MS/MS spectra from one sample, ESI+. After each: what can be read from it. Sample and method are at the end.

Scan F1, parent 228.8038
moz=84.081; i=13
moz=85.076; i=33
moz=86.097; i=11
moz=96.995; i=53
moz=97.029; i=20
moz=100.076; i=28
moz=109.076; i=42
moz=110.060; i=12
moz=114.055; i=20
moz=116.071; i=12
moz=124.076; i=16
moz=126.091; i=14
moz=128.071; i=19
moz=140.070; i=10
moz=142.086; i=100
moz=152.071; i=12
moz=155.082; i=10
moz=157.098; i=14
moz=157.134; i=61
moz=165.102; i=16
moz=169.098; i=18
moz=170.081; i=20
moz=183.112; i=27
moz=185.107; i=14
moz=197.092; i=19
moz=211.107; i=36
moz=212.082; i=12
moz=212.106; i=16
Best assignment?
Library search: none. Formula: undetermined. tR 40 s.

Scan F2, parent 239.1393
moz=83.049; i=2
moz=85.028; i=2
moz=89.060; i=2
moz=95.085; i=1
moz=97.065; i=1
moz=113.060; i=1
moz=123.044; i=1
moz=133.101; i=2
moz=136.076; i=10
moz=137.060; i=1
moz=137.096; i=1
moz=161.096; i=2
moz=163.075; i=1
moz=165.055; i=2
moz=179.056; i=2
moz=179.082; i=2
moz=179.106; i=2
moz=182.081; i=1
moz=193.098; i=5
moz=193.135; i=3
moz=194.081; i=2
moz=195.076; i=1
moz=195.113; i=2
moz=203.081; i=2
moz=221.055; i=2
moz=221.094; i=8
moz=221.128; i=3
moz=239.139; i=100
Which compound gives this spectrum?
Peaks explained: 221.128 C12H17N2O2+, 193.098 C10H13N2O2+, 165.055 C9H9O3+, 136.076 C8H10NO+. Ion C12H19N2O3+, likely [M+H]+ of C12H18N2O3; structure open. Estimated probability 0.75. tR 67 s.

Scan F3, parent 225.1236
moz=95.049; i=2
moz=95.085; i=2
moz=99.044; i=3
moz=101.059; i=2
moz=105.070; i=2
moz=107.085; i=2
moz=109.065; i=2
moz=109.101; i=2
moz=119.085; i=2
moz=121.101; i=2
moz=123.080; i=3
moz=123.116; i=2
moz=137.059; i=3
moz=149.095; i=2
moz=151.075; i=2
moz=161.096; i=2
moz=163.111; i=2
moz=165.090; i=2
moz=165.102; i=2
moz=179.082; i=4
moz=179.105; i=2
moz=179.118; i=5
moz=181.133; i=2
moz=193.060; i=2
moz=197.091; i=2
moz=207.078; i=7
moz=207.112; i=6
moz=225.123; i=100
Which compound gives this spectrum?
Fragment formulas: 207.112 C11H15N2O2+, 179.118 C10H15N2O+, 179.082 C9H11N2O2+, 137.059 C8H9O2+. Ion C11H17N2O3+, likely [M+H]+ of C11H16N2O3; structure open. Estimated probability 0.88. tR 69 s.
Structure candidates for C11H16N2O3 [M+H]+, most likely first: Butalbital, C=CCC1(CC(C)C)C(=O)NC(=O)NC1=O: 0.15 | Talbutal, C=CCC1(C(C)CC)C(=O)NC(=O)NC1=O: 0.06 | none of these: 0.79

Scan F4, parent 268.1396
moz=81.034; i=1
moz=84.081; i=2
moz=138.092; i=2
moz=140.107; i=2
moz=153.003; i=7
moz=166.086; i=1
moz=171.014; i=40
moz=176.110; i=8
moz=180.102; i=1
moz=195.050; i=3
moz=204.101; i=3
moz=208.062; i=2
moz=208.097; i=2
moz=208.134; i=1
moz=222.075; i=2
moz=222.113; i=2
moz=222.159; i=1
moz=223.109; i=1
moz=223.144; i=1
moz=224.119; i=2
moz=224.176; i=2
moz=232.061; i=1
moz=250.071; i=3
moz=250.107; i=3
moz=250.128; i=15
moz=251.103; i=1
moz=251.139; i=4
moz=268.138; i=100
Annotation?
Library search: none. Formula: undetermined. Precursor loses H2O to 250.128. tR 126 s.

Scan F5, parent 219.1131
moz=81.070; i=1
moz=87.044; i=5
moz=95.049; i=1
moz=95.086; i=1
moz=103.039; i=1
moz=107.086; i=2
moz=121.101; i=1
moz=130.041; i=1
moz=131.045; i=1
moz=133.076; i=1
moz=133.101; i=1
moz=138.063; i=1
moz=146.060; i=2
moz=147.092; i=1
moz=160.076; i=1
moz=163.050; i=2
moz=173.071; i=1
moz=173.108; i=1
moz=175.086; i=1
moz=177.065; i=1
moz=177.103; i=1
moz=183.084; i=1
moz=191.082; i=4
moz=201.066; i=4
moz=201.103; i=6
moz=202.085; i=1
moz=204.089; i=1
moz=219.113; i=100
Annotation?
Assigned ions: 201.103 C12H13N2O+, 87.044 C4H7O2+. Ion C12H15N2O2+, likely [M+H]+ of C12H14N2O2; structure open. Estimated probability 0.75. tR 159 s.

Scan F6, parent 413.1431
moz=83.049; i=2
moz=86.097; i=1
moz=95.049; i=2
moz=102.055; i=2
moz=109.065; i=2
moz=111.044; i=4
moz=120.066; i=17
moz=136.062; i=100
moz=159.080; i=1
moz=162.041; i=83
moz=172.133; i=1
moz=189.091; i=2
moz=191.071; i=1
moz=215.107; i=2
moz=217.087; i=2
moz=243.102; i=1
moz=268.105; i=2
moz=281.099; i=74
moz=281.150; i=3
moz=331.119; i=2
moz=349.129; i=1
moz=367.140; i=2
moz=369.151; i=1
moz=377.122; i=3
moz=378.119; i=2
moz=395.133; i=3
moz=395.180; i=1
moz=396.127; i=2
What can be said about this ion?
Peaks explained: 281.099 C10H13N6O4+, 162.041 C6H4N5O+, 136.062 C5H6N5+, 120.066 C4H10NO3+. [M+H]+ of C15H20N6O8, probably N6-Threonylcarbamoyladenosine, CC(O)C(NC(=O)Nc1ncnc2c1ncn2C1OC(CO)C(O)C1O)C(=O)O. Likely class: Purine nucleosides. Estimated probability 0.75. tR 180 s.
Structure candidates for C15H20N6O8 [M+H]+, most likely first: N6-Threonylcarbamoyladenosine, CC(O)C(NC(=O)Nc1ncnc2c1ncn2C1OC(CO)C(O)C1O)C(=O)O: 0.75 | none of these: 0.25

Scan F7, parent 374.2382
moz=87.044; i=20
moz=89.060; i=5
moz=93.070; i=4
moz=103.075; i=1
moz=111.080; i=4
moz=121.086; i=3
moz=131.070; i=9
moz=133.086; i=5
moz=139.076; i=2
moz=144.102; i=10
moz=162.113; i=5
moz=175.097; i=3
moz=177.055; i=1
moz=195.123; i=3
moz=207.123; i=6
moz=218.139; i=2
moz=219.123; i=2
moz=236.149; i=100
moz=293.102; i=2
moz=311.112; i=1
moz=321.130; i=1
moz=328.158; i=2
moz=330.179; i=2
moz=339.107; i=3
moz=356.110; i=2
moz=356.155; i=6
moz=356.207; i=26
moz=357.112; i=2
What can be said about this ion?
Composition C15H36NO9+; not identified further. A better scan would help confirm this. tR 212 s.

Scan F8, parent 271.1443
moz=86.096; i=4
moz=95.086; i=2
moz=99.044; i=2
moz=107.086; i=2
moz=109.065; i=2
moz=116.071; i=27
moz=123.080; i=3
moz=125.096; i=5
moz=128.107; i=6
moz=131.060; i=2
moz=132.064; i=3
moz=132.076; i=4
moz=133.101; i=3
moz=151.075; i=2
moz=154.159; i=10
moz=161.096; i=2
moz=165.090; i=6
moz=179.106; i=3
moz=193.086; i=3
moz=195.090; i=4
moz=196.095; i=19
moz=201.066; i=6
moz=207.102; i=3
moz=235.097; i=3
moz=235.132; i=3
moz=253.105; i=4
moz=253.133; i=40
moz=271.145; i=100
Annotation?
Assigned ions: 253.133 C16H17N2O+, 201.066 C11H9N2O2+, 116.071 C5H10NO2+. Ion formula probably C16H19N2O2+. Estimated probability 0.86. tR 270 s.

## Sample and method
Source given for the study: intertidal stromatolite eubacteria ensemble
Instrument: Q Exactive
Preparation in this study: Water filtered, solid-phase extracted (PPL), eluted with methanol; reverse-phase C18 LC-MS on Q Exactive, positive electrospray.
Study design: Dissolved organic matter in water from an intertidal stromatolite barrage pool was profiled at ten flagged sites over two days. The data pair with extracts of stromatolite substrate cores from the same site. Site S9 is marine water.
This injection: extract: methanol (100%); method: C18 reverse phase, positive ESI, Q Exactive; material: pool water (dissolved organic matter); site: S2; setting: stromatolite barrage pool
Title: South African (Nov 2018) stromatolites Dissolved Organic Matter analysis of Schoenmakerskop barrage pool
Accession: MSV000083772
